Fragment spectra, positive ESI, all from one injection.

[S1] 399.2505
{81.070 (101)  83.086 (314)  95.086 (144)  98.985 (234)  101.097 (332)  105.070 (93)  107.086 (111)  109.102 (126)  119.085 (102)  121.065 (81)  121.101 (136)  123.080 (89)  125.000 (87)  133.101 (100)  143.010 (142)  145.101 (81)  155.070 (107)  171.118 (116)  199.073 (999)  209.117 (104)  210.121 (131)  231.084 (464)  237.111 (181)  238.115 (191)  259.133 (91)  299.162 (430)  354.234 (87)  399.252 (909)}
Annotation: [M+H]+ of C18H39O7P; best candidate, uncertain: Tri(butoxyethyl)phosphate, CCCCOCCOP(=O)(OCCOCCCC)OCCOCCCC. Class: Organic phosphoric acids and derivatives. Estimated probability 0.61. Observed at 630 s.
Peaks:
- 399.252 C18H40O7P+ (precursor)
- 299.162 C12H28O6P+
- 209.117 C12H17O3+
- 199.073 C6H16O5P+
- 155.070 C8H11O3+
- 145.101 C11H13+
- 143.010 C2H8O5P+
- 133.101 C10H13+
- 125.000 C2H6O4P+
- 123.080 C8H11O+
- 121.101 C9H13+
- 121.065 C8H9O+
- 119.085 C9H11+
- 109.102 C8H13+
- 107.086 C8H11+
- 105.070 C8H9+
- 101.097 C6H13O+
- 98.985 H4O4P+
- 95.086 C7H11+
- 83.086 C6H11+
- 81.070 C6H9+
Possible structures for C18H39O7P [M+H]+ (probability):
- Tri(butoxyethyl)phosphate, CCCCOCCOP(=O)(OCCOCCCC)OCCOCCCC: 0.67
- tris[1-(2-methylpropoxy)ethyl] phosphate, CC(C)COC(C)OP(=O)(OC(C)OCC(C)C)OC(C)OCC(C)C: 0.09
- not listed: 0.24

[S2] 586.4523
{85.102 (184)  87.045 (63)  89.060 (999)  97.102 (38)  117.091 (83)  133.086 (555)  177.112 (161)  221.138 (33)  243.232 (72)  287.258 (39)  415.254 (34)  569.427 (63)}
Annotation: [M+NH4]+ of C29H60O10; a weak lead is CCCCCCCCCCCOCCOCCOCCOCCOCCOCCOCCOCCOCCO or something close to it. Class: Organooxygen compounds. Estimated probability 0.61. Observed at 634 s.
Peaks:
- 569.427 C29H61O10+ (NH3 lost)
- 243.232 C15H31O2+
- 177.112 C8H17O4+
- 133.086 C6H13O3+
- 117.091 C6H13O2+
- 89.060 C4H9O2+
- 87.045 C4H7O2+
- 85.102 C6H13+
Possible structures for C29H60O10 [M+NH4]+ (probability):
- CCCCCCCCCCCOCCOCCOCCOCCOCCOCCOCCOCCOCCO: 0.61
- not listed: 0.39

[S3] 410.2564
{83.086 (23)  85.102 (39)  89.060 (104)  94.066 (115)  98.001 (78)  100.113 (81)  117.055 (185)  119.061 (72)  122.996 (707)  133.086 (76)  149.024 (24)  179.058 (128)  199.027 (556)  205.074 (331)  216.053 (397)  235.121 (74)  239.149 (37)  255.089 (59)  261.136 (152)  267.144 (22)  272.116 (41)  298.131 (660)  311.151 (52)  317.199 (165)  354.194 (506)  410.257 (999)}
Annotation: Tentative composition C21H37N3O3P+. Estimated probability 0.59. Observed at 630 s.
Peaks:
- 410.257 C21H37N3O3P+ (precursor)
- 354.194 C17H29N3O3P+ (C4H8 lost)
- 317.199 C15H30N2O3P+ (C6H7N lost)
- 311.151 C15H24N2O3P+ (C6H13N lost)
- 298.131 C13H21N3O3P+
- 272.116 C11H19N3O3P+
- 261.136 C11H22N2O3P+
- 255.089 C11H16N2O3P+
- 235.121 C9H20N2O3P+
- 216.053 C7H11N3O3P+
- 205.074 C7H14N2O3P+
- 199.027 C7H8N2O3P+
- 179.058 C5H12N2O3P+
- 119.061 C7H7N2+
- 100.113 C6H14N+
- 94.066 C6H8N+
- 85.102 C6H13+

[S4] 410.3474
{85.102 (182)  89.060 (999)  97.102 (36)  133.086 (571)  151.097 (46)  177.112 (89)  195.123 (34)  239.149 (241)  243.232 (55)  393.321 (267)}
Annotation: [M+NH4]+ of C21H44O6; a weak lead is 2-[2-[2-[2-(2-undecoxyethoxy)ethoxy]ethoxy]ethoxy]ethanol, CCCCCCCCCCCOCCOCCOCCOCCOCCO or something close to it. Class: Organooxygen compounds. Estimated probability 0.66. Observed at 637 s.
Peaks:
- 393.321 C21H45O6+ (NH3 lost)
- 239.149 C10H23O6+
- 151.097 C6H15O4+
- 85.102 C6H13+
Possible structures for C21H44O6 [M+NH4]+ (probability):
- 2-[2-[2-[2-(2-undecoxyethoxy)ethoxy]ethoxy]ethoxy]ethanol, CCCCCCCCCCCOCCOCCOCCOCCOCCO: 0.66
- CC(C)CCCCCCCCOCCOCCOCCOCCOCCO: 0.05
- not listed: 0.29

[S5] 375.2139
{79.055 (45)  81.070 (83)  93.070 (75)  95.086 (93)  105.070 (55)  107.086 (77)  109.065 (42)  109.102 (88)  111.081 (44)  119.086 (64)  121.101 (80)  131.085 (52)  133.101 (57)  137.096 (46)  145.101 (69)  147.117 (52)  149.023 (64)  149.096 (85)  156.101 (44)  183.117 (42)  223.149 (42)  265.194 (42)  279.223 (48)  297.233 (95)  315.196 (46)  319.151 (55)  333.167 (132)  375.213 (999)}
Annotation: Ion C20H32NaO5+, likely [M+Na]+ of C20H32O5; structure open. Estimated probability 0.84. Observed at 631 s.
Peaks:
- 375.213 C20H32NaO5+ (precursor)
- 333.167 C17H26NaO5+ (C3H6 lost)
- 315.196 C20H27O3+ (H5NaO2 lost)
- 183.117 C14H15+
- 149.096 C10H13O+
- 149.023 C8H5O3+
- 147.117 C11H15+
- 145.101 C11H13+
- 137.096 C9H13O+
- 133.101 C10H13+
- 131.085 C10H11+
- 121.101 C9H13+
- 119.086 C9H11+
- 111.081 C7H11O+
- 109.102 C8H13+
- 109.065 C7H9O+
- 107.086 C8H11+
- 105.070 C8H9+
- 95.086 C7H11+
- 93.070 C7H9+
- 81.070 C6H9+
- 79.055 C6H7+

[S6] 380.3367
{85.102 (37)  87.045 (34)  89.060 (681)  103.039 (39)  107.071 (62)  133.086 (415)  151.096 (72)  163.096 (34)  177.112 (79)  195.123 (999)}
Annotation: [M+NH4]+ of C20H42O5; a weak lead is 3,6,9,12-Tetraoxatetracosan-1-ol, CCCCCCCCCCCCOCCOCCOCCOCCO or something close to it. Class: Organooxygen compounds. Estimated probability 0.69. Observed at 636 s.
Peaks:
- 195.123 C8H19O5+
- 151.096 C6H15O4+
- 107.071 C4H11O3+
Possible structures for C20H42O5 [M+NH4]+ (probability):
- 3,6,9,12-Tetraoxatetracosan-1-ol, CCCCCCCCCCCCOCCOCCOCCOCCO: 0.69
- 2-[2-[2-(2-dodecan-2-yloxyethoxy)ethoxy]ethoxy]ethanol, CCCCCCCCCCC(C)OCCOCCOCCOCCO: 0.09
- 2-[2-[2-(2-dodecan-3-yloxyethoxy)ethoxy]ethoxy]ethanol, CCCCCCCCCC(CC)OCCOCCOCCOCCO: 0.06
- not listed: 0.16

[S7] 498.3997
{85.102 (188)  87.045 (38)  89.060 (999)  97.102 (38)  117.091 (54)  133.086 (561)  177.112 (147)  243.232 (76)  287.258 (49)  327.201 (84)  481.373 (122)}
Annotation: [M+NH4]+ of C25H52O8; a weak lead is CCCCCCCCCCCOCCOCCOCCOCCOCCOCCOCCO or something close to it. Class: Organooxygen compounds. Estimated probability 0.56. Observed at 636 s.
Peaks:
- 481.373 C25H53O8+ (NH3 lost)
- 327.201 C14H31O8+
- 243.232 C15H31O2+
- 177.112 C8H17O4+
- 133.086 C6H13O3+
- 117.091 C6H13O2+
- 89.060 C4H9O2+
- 85.102 C6H13+
Possible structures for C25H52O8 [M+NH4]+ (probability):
- CCCCCCCCCCCOCCOCCOCCOCCOCCOCCOCCO: 0.56
- not listed: 0.44

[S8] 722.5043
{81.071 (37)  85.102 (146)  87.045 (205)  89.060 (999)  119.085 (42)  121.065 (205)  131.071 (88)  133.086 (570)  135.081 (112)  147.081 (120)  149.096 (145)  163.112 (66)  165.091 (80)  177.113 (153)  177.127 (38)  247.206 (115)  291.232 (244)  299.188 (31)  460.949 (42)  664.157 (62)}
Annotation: [M+NH4]+ of C37H68O12; a weak lead is CCCCCCCCCc1ccc(OCCOCCOCCOCCOCCOCCOCCOCCOCCOCCOCCO)cc1 or something close to it. Class: Phenol ethers. Estimated probability 0.52. Observed at 638 s.
Peaks:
- 291.232 C19H31O2+
- 247.206 C17H27O+
- 177.113 C8H17O4+
- 165.091 C10H13O2+
- 163.112 C11H15O+
- 149.096 C10H13O+
- 147.081 C10H11O+
- 135.081 C9H11O+
- 133.086 C6H13O3+
- 131.071 C6H11O3+
- 121.065 C8H9O+
- 119.085 C9H11+
- 89.060 C4H9O2+
- 87.045 C4H7O2+
- 85.102 C6H13+
Possible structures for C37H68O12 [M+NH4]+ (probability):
- CCCCCCCCCc1ccc(OCCOCCOCCOCCOCCOCCOCCOCCOCCOCCOCCO)cc1: 0.37
- CCCCCCC(C)(C)c1ccc(OCCOCCOCCOCCOCCOCCOCCOCCOCCOCCOCCO)cc1: 0.11
- CCC(C)CCC(CC)c1ccc(OCCOCCOCCOCCOCCOCCOCCOCCOCCOCCOCCO)cc1: 0.06
- not listed: 0.46

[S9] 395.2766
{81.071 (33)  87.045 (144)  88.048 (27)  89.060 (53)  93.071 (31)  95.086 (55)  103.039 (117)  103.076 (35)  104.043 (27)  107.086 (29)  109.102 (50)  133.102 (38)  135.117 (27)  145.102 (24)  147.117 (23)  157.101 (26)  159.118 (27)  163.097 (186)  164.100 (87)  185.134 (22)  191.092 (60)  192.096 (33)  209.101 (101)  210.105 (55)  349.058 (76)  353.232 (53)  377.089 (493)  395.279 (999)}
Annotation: Tentative composition C21H40NaO5+. Another ion of the same compound would help confirm this. Observed at 632 s.

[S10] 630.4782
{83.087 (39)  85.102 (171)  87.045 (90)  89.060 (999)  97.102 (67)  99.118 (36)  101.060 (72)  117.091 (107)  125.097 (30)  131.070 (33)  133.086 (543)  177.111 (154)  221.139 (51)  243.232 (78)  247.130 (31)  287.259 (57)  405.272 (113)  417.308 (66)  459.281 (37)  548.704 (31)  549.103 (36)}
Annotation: [M+NH4]+ of C31H64O11; a weak lead is CCCCCCCCCCCOCCOCCOCCOCCOCCOCCOCCOCCOCCOCCO or something close to it. Estimated probability 0.57. Observed at 634 s.
Peaks:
- 287.259 C17H35O3+
- 243.232 C15H31O2+
- 221.139 C10H21O5+
- 133.086 C6H13O3+
- 117.091 C6H13O2+
- 101.060 C5H9O2+
- 97.102 C7H13+
- 89.060 C4H9O2+
- 87.045 C4H7O2+
- 85.102 C6H13+
Possible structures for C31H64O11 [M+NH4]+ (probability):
- CCCCCCCCCCCOCCOCCOCCOCCOCCOCCOCCOCCOCCOCCO: 0.57
- not listed: 0.43

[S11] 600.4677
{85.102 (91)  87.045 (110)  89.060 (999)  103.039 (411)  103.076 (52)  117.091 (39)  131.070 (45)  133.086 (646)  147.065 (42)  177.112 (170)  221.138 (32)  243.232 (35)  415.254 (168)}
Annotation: Likely Polidocanol, CCCCCCCCCCCCOCCOCCOCCOCCOCCOCCOCCOCCOCCO or a close isomer (C30H62O10, [M+NH4]+). Estimated probability 0.84. Observed at 632 s.
Peaks:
- 415.254 C18H39O10+
- 177.112 C8H17O4+
- 147.065 C6H11O4+
- 133.086 C6H13O3+
- 131.070 C6H11O3+
- 103.076 C5H11O2+
- 103.039 C4H7O3+
- 89.060 C4H9O2+
- 87.045 C4H7O2+
- 85.102 C6H13+
Possible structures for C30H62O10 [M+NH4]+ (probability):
- Polidocanol, CCCCCCCCCCCCOCCOCCOCCOCCOCCOCCOCCOCCOCCO: 0.84
- not listed: 0.16

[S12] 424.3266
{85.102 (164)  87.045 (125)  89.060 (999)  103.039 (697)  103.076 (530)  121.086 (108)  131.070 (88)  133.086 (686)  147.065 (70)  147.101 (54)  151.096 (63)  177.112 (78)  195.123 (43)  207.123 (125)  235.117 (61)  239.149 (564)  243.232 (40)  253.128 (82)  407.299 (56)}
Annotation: [M+NH4]+ of C21H42O7; a weak lead is CCCCCCCCCCCOCCOCCOCCOCCOCC(=O)O or something close to it. Class: Carboxylic acids and derivatives. Estimated probability 0.51. Observed at 634 s.
Peaks:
- 253.128 C10H21O7+
- 239.149 C10H23O6+
- 207.123 C9H19O5+
- 195.123 C8H19O5+
- 177.112 C8H17O4+
- 151.096 C6H15O4+
- 147.101 C7H15O3+
- 147.065 C6H11O4+
- 133.086 C6H13O3+
- 131.070 C6H11O3+
- 121.086 C5H13O3+
- 103.076 C5H11O2+
- 103.039 C4H7O3+
- 89.060 C4H9O2+
- 87.045 C4H7O2+
- 85.102 C6H13+
Possible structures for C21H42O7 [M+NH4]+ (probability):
- CCCCCCCCCCCOCCOCCOCCOCCOCC(=O)O: 0.34
- CCCCCCCCCCCOC(=O)COCCOCCOCCOCCO (in silico): 0.03
- not listed: 0.63

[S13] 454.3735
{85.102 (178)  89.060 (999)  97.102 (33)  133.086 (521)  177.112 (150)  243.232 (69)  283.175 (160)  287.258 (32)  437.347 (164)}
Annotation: [M+NH4]+ of C23H48O7; a weak lead is CCCCCCCCCCCOCCOCCOCCOCCOCCOCCO or something close to it. Class: Organooxygen compounds. Estimated probability 0.66. Observed at 637 s.
Peaks:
- 437.347 C23H49O7+ (NH3 lost)
- 283.175 C12H27O7+
- 243.232 C15H31O2+
- 177.112 C8H17O4+
- 133.086 C6H13O3+
- 89.060 C4H9O2+
- 85.102 C6H13+
Possible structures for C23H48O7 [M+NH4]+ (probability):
- CCCCCCCCCCCOCCOCCOCCOCCOCCOCCO: 0.66
- not listed: 0.34

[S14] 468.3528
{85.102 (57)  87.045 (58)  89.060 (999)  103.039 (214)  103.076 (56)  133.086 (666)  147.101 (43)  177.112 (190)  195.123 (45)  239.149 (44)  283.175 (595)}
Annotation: Ion C23H50NO8+, likely [M+NH4]+ of C23H46O8; structure open. Estimated probability 0.84. Observed at 634 s.
Peaks:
- 283.175 C12H27O7+
- 239.149 C10H23O6+
- 195.123 C8H19O5+
- 177.112 C8H17O4+
- 147.101 C7H15O3+
- 133.086 C6H13O3+
- 103.076 C5H11O2+
- 103.039 C4H7O3+
- 89.060 C4H9O2+
- 87.045 C4H7O2+
- 85.102 C6H13+
Possible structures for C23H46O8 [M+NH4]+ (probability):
- CCCCCCCCCCOCCOCCOCCOCCOCCOCC(=O)OC: 0.16
- not listed: 0.84

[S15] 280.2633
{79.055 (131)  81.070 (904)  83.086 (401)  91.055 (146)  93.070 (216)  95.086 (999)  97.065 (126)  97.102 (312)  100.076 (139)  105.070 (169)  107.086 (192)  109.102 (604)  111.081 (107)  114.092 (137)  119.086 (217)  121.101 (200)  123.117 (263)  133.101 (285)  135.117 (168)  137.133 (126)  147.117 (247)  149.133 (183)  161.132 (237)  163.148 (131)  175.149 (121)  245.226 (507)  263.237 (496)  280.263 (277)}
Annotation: Likely the lipid FA 18:2 amide (C18H33NO, [M+H]+). Estimated probability 0.79. Observed at 629 s.
Peaks:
- 280.263 C18H34NO+ (precursor)
- 263.237 C18H31O+ (NH3 lost)
- 245.226 C18H29+ (H2O + NH3 lost)
- 163.148 C12H19+
- 149.133 C11H17+
- 147.117 C11H15+
- 137.133 C10H17+
- 135.117 C10H15+
- 133.101 C10H13+
- 123.117 C9H15+
- 121.101 C9H13+
- 119.086 C9H11+
- 114.092 C6H12NO+
- 111.081 C7H11O+
- 109.102 C8H13+
- 107.086 C8H11+
- 105.070 C8H9+
- 100.076 C5H10NO+
- 97.102 C7H13+
- 97.065 C6H9O+
- 95.086 C7H11+
- 93.070 C7H9+
- 91.055 C7H7+
- 83.086 C6H11+
- 81.070 C6H9+
- 79.055 C6H7+

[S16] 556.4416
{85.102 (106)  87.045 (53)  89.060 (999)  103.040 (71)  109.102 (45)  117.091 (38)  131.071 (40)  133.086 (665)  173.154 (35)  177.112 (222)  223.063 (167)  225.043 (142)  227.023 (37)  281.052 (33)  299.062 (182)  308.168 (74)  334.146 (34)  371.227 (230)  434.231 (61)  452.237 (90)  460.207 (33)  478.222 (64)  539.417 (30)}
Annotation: Ion C28H62NO9+, likely [M+NH4]+ of C28H58O9; structure open. Class: Organooxygen compounds. Estimated probability 0.90. Observed at 637 s.
Peaks:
- 371.227 C16H35O9+
- 177.112 C8H17O4+
- 133.086 C6H13O3+
- 131.071 C6H11O3+
- 109.102 C8H13+
- 103.040 C4H7O3+
- 89.060 C4H9O2+
- 87.045 C4H7O2+
- 85.102 C6H13+
Possible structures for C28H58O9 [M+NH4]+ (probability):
- Octaethylene glycol monododecyl ether, CCCCCCCCCCCCOCCOCCOCCOCCOCCOCCOCCOCCO: 0.49
- not listed: 0.51

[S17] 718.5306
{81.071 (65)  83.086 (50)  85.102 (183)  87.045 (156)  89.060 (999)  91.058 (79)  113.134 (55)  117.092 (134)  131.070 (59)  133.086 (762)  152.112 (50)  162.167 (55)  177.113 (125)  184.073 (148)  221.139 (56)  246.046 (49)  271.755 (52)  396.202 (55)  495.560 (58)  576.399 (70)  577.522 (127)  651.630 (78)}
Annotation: [M+NH4]+ of C35H72O13; a weak lead is CCCCCCCCCCCOCCOCCOCCOCCOCCOCCOCCOCCOCCOCCOCCOCCO or something close to it. Estimated probability 0.63. Observed at 632 s.
Peaks:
- 246.046 C5H12NO10+
- 221.139 C10H21O5+
- 184.073 C9H12O4+•
- 177.113 C8H17O4+
- 133.086 C6H13O3+
- 131.070 C6H11O3+
- 117.092 C6H13O2+
- 113.134 C8H17+
- 89.060 C4H9O2+
- 87.045 C4H7O2+
- 85.102 C6H13+
- 83.086 C6H11+
- 81.071 C6H9+
Possible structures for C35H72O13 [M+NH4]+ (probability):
- CCCCCCCCCCCOCCOCCOCCOCCOCCOCCOCCOCCOCCOCCOCCOCCO: 0.63
- not listed: 0.37

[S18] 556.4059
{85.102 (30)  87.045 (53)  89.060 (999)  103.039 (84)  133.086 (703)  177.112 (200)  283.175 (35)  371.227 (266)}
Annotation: Ion C27H58NO10+, likely [M+NH4]+ of C27H54O10; structure open. Class: Carboxylic acids and derivatives. Estimated probability 0.73. Observed at 634 s.
Peaks:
- 371.227 C16H35O9+
- 177.112 C8H17O4+
- 133.086 C6H13O3+
- 103.039 C4H7O3+
- 89.060 C4H9O2+
- 87.045 C4H7O2+
Possible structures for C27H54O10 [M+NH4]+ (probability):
- CCCCCCCCCCCOCCOCCOCCOCCOCCOCCOCCOCC(=O)O: 0.45
- not listed: 0.55

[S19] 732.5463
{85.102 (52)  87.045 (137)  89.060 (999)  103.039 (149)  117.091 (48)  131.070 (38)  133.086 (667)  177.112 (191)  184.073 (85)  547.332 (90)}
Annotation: [M+NH4]+ of C36H74O13; a weak lead is CCCCCCCCCCCCOCCOCCOCCOCCOCCOCCOCCOCCOCCOCCOCCOCCO or something close to it. Class: Organooxygen compounds. Estimated probability 0.52. Observed at 631 s.
Peaks:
- 547.332 C24H51O13+
- 177.112 C8H17O4+
- 133.086 C6H13O3+
- 117.091 C6H13O2+
- 103.039 C4H7O3+
- 89.060 C4H9O2+
- 87.045 C4H7O2+
- 85.102 C6H13+
Possible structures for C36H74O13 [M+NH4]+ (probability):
- CCCCCCCCCCCCOCCOCCOCCOCCOCCOCCOCCOCCOCCOCCOCCOCCO: 0.52
- not listed: 0.48

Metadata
Source given for the study: environmental samples
Instrument: Q Exactive
Preparation in this study: Seawater (400 mL) solid phase extraction on PPL cartridges, eluted with 100% methanol; reverse phase C18 LC-MS/MS on Q Exactive.
Setting: nearshore
Extract: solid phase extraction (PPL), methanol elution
Method: C18 reverse phase, Q Exactive
Material: seawater dissolved organic matter
Depth (m): 11
Data set: DOM samples from Aruba 2019
